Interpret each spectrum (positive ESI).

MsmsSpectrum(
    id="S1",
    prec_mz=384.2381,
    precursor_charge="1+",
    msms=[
    (74.097, 14),
    (81.070, 11, "C6H9+"),
    (86.060, 12),
    (95.085, 15, "C7H11+"),
    (105.034, 17, "C7H5O+"),
    (123.027, 18),
    (139.112, 82, "C9H15O+"),
    (149.060, 100, "C9H9O2+"),
    (151.112, 13, "C10H15O+"),
    (167.071, 12, "C9H11O3+"),
    (196.080, 17),
    (211.097, 17, "C11H15O4+"),
    (317.175, 19, "C19H25O4+ (CH9NO2 lost)"),
    (335.186, 19, "C19H27O5+ (CH7NO lost)")
]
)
Tentative composition C20H34NO6+. It comes off at 297 s.

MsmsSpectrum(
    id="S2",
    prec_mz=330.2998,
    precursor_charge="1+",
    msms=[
    (60.045, 32, "C2H6NO+"),
    (67.055, 8, "C5H7+"),
    (81.070, 12, "C6H9+"),
    (83.086, 8, "C6H11+"),
    (95.086, 13, "C7H11+"),
    (105.034, 8),
    (109.101, 8, "C8H13+"),
    (119.086, 15, "C9H11+"),
    (149.060, 100),
    (252.269, 37, "C17H34N+ (C2H6O3 lost)"),
    (253.272, 8),
    (270.279, 21, "C17H36NO+ (C2H4O2 lost)"),
    (294.279, 12, "C19H36NO+ (2 H2O lost)"),
    (312.290, 38, "C19H38NO2+ (H2O lost)")
]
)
Ion formula C19H40NO3+; adduct and structure open. It comes off at 336 s.

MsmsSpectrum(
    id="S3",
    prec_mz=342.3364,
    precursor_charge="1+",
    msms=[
    (60.045, 26, "C2H6NO+"),
    (69.070, 15, "C5H9+"),
    (83.086, 11, "C6H11+"),
    (87.044, 13, "C4H7O2+"),
    (89.060, 34),
    (95.086, 8, "C7H11+"),
    (97.101, 14, "C7H13+"),
    (105.034, 39),
    (133.086, 20),
    (163.075, 53),
    (282.316, 100, "C19H40N+ (C2H4O2 lost)"),
    (283.319, 27),
    (324.327, 35, "C21H42NO+ (H2O lost)"),
    (325.329, 8)
]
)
Ion C21H44NO2+, likely [M+H]+ of C21H43NO2; structure open. It comes off at 408 s.

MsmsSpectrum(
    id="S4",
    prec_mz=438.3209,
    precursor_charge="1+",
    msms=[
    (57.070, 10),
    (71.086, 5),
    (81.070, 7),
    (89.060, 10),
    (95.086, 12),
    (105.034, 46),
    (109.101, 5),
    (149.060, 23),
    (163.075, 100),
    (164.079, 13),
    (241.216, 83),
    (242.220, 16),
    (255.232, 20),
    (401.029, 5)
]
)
Ranked ion formulas (unconfirmed): C25H44NO5+ 0.82. Assuming C25H44NO5+: fragments: 255.232 C16H31O2+, 241.216 C15H29O2+, 163.075 C10H11O2+, 149.060 C9H9O2+, 109.101 C8H13+, 105.034 C7H5O+, 95.086 C7H11+, 81.070 C6H9+, 71.086 C5H11+, 57.070 C4H9+. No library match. It comes off at 444 s.

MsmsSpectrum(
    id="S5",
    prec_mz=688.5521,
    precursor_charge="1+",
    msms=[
    (81.070, 10, "C6H9+"),
    (95.085, 10, "C7H11+"),
    (97.101, 10, "C7H13+"),
    (109.101, 8, "C8H13+"),
    (145.101, 9, "C11H13+"),
    (227.143, 8, "C16H19O+"),
    (263.237, 9, "C18H31O+"),
    (299.258, 40, "C18H35O3+"),
    (309.258, 56, "C23H33+"),
    (310.261, 13),
    (337.253, 19, "C24H33O+"),
    (355.263, 100, "C24H35O2+"),
    (356.267, 19),
    (373.273, 19, "C24H37O3+")
]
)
Ion C42H74NO6+, likely [M+NH4]+ of C42H70O6; structure open. This scan alone may not settle the call. It comes off at 467 s.
Ranked candidates for C42H70O6 [M+NH4]+: cholic acid-C18:2, CCCCCC=CCC=CCCCCCCCC(=O)OC1CCC2(C)C(C1)CC(O)C1C2CC(O)C2(C)C(C(C)CCC(=O)O)CCC12 (20%) | not listed (80%)

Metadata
Sample origin: Homo sapiens
Mass spectrometer: Q Exactive
Study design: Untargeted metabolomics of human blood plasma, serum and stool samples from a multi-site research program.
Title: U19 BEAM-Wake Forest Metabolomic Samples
Keywords: Serum, Plasma, Fecal
MassIVE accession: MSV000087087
